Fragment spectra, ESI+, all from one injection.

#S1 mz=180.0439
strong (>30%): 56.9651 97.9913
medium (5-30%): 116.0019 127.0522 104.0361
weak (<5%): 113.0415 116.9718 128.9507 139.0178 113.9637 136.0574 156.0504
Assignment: Probably not a sample metabolite as such: calcium adduct ion, CaC6H10N3O+. Confidence 0.94. tR 5.6 min.

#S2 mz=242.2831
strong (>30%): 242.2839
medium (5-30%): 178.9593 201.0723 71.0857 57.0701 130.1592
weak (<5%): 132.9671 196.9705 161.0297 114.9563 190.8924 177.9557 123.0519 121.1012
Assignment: The ion is C16H36N+. tR 5.9 min.

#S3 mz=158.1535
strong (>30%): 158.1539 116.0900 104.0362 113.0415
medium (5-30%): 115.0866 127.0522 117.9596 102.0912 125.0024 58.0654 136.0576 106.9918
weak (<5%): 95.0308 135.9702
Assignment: Ion formula probably C9H20NO+. Much of the strong signal is not assigned to this ion. tR 5.7 min.

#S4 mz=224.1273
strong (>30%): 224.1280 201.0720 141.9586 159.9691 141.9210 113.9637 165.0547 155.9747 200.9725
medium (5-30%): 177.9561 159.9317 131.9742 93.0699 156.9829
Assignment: Ion formula probably C12H18NO3+. The call may need more than this one scan. Much of the strong signal is not assigned to this ion. tR 5.6 min.

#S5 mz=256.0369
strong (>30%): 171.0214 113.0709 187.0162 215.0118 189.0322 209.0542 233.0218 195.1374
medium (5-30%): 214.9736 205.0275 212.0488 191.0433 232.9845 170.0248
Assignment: Neutral losses: CO2 to 212.0488. Fragments with one fitting formula: 113.0709 C5H9N2O+. tR 5.6 min.

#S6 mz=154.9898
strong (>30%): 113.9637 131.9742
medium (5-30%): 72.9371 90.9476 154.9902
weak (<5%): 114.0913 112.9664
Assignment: Likely inorganic or metal-containing ion. Confidence 0.80. tR 5.6 min.

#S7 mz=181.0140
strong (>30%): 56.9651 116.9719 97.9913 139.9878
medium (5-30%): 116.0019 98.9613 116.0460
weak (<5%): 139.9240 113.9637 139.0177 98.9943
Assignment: Likely inorganic or metal-containing ion. Confidence 0.80. tR 5.5 min.

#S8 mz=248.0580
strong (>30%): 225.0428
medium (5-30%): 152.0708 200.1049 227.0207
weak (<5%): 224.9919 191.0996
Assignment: Likely siloxane background ion. Confidence 0.95. tR 5.6 min.

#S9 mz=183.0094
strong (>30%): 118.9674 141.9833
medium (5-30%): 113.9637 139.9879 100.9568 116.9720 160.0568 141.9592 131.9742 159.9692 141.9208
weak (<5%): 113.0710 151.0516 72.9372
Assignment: Likely inorganic or metal-containing ion. Confidence 0.80. tR 5.9 min.

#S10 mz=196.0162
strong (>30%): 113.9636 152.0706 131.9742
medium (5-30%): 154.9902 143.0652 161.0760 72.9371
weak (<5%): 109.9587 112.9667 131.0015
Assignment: Probably not a sample metabolite as such: iron adduct ion, FeC6H10N3O+. Confidence 0.86. tR 5.4 min.

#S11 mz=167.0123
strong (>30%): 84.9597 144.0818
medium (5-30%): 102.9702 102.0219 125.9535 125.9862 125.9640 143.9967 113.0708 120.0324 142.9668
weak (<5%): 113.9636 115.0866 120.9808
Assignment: Probably not a sample metabolite as such: calcium adduct ion, CaC5H7N2O2+. Confidence 0.60. tR 5.7 min.

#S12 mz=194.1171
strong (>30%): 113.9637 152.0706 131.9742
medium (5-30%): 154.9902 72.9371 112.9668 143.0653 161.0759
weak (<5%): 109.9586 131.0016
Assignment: The ion is C11H16NO2+. A better scan would help confirm this. Much of the strong signal is not assigned to this ion. tR 5.9 min.

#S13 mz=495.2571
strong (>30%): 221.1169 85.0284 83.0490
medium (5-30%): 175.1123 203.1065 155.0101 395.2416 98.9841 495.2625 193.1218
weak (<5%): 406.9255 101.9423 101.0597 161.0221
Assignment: Fragments with one fitting formula: 85.0284 C4H5O2+, 83.0490 C5H7O+. tR 5.8 min.

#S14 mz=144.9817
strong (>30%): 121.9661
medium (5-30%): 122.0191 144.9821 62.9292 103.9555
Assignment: Likely inorganic or metal-containing ion. Confidence 0.80. tR 5.9 min.

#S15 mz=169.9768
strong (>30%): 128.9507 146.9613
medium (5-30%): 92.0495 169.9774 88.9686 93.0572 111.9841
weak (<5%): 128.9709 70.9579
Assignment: Likely inorganic or metal-containing ion. Confidence 0.80. tR 5.9 min.

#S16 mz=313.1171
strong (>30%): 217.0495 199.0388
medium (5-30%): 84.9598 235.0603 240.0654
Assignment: Tentative formulas, best first: C17H17N2O4+ (score 0.84, explains 68%). The first would be C17H16N2O4 as [M+H]+. Under C17H17N2O4+: peaks explained: 240.0654 C14H10NO3+, 217.0495 C12H9O4+, 199.0388 C12H7O3+. tR 5.5 min.

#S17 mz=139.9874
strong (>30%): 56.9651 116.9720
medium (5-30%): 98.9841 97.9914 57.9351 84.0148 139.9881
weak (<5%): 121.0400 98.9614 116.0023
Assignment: Likely inorganic or metal-containing ion. Confidence 0.80. tR 5.8 min.

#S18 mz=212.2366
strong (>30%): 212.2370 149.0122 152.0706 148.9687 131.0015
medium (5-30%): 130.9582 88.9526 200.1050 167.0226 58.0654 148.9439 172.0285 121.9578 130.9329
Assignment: Fragments with one fitting formula: 58.0654 C3H8N+. tR 5.3 min.

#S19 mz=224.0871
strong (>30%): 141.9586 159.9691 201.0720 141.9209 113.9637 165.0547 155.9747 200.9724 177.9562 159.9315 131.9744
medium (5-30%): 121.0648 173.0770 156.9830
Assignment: Fragments with one fitting formula: 121.0648 C8H9O+. tR 5.4 min.

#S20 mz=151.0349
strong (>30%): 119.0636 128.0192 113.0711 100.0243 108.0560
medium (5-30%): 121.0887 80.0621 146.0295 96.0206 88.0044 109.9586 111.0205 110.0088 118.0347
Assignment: Not annotated. tR 5.5 min.

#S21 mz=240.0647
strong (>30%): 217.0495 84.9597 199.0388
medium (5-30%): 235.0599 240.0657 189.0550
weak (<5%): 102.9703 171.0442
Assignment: Probably not a sample metabolite as such: calcium adduct ion, CaC8H14N3O3+. Confidence 0.84. tR 5.4 min.

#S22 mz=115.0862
strong (>30%): 115.0866 [C5H11N2O+ precursor]
medium (5-30%): 58.0654 [C3H8N+ loss of C2H3NO] 87.0917 [C4H11N2+ loss of CO]
weak (<5%): 56.0498 [C3H6N+ loss of C2H5NO]
Assignment: Ion C5H11N2O+, likely [M+H]+ of C5H10N2O; structure open. Confidence 0.90. tR 5.9 min.
Ranked candidates for C5H10N2O [M+H]+: 1,3-Dimethyl-2-imidazolidinone, CN1CCN(C)C1=O 0.34; 1-methylpiperazin-2-one, CN1CCNCC1=O 0.07; none of these 0.59

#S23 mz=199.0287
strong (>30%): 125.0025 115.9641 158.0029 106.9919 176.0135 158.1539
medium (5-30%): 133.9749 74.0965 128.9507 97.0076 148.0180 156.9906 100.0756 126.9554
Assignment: No annotation. tR 5.7 min.

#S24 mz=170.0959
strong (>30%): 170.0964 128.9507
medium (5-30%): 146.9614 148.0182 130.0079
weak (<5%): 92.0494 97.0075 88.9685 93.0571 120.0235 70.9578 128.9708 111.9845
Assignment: Ion formula probably C12H12N+. tR 5.4 min.

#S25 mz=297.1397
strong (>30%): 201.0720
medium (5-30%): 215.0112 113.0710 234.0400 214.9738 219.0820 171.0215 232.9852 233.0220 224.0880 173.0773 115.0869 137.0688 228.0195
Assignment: Fragments with one fitting formula: 115.0869 C5H11N2O+, 113.0710 C5H9N2O+. tR 5.7 min.

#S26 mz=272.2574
strong (>30%): 272.2581 [C16H34NO2+ precursor] 100.0756 [C5H10NO+]
medium (5-30%): 254.2475 [C16H32NO+ loss of H2O] 113.0710 104.0703 [C4H10NO2+]
weak (<5%): 231.0552 230.2477 [C14H32NO+ loss of C2H2O] 232.0141 254.2113 188.0245 58.0655 [C3H8N+] 115.0864 207.0208 71.0855
Assignment: Ion C16H34NO2+, likely [M+H]+ of C16H33NO2; structure open. Confidence 0.85. tR 5.6 min.

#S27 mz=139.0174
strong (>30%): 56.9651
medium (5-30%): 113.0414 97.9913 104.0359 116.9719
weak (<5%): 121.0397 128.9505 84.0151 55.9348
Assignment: Probably not a sample metabolite as such: calcium adduct ion, CaC4H7N2O+. Confidence 0.92. tR 5.7 min.

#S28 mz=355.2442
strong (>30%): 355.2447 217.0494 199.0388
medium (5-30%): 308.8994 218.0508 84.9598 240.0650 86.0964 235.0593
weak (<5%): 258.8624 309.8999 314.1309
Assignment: Ion formula probably C18H36NaO5+. Another ion of the same compound would help confirm this. Much of the strong signal is not assigned to this ion. tR 5.7 min.

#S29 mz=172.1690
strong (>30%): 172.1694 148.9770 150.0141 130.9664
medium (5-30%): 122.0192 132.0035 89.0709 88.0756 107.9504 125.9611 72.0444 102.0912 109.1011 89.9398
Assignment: Ion C10H22NO+, likely [M+H]+ of C10H21NO; structure open. Much of the strong signal is not assigned to this ion. tR 5.8 min.

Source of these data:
Acquired on: Q Exactive
Study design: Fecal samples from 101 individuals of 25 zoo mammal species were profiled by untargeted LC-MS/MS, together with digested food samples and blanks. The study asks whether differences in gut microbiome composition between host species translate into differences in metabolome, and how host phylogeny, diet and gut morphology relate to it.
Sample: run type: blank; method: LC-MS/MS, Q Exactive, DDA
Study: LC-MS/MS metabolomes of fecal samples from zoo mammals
Keywords: Feces
MassIVE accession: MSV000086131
